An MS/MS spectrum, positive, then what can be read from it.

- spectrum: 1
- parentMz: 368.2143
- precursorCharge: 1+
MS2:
368.216 ... 100 [C16H31N3NaO5+ precursor]
142.048 ... 73 [C4H9NNaO3+]
110.071 ... 47 [C5H8N3+]
120.081 ... 47 [C8H10N+]
70.065 ... 31 [C4H8N+]
130.086 ... 31 [C6H12NO2+]
86.097 ... 28 [C5H12N+]
84.081 ... 21 [C5H10N+]
121.084 ... 19
175.107 ... 19 [C7H15N2O3+]
136.076 ... 18 [C8H10NO+]
156.076 ... 18 [C6H10N3O2+]
72.081 ... 16 [C4H10N+]
203.103 ... 15 [C8H15N2O4+]
129.102 ... 15
74.060 ... 14 [C3H8NO+]
164.068 ... 14 [C7H11NNaO2+]
268.126 ... 13 [C10H19N3NaO4+]
267.169 ... 12 [C12H24N2NaO3+]
166.061 ... 12 [C7H8N3O2+]
269.161 ... 11
159.113 ... 11 [C7H15N2O2+]
84.045 ... 10 [C4H6NO+]
166.086 ... 10 [C9H12NO2+]
251.150 ... 9
306.213 ... 8
124.037 ... 5 [C4H7NNaO2+]
102.055 ... 5 [C4H8NO2+]
Result: Likely formula C16H31N3O5 ([M+Na]+, ion C16H31N3NaO5+). Another ion of the same compound would help confirm this. Retention time: 1.3 min.

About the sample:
Species: Mus musculus
Acquired on: Q Exactive
Study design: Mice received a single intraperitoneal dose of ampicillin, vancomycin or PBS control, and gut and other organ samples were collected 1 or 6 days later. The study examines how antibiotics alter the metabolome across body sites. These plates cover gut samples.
Extract: methanol-water (1:1)
Method: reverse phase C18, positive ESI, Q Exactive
Material: ileum
Data set: ABX 3D Mouse Plates 1-16
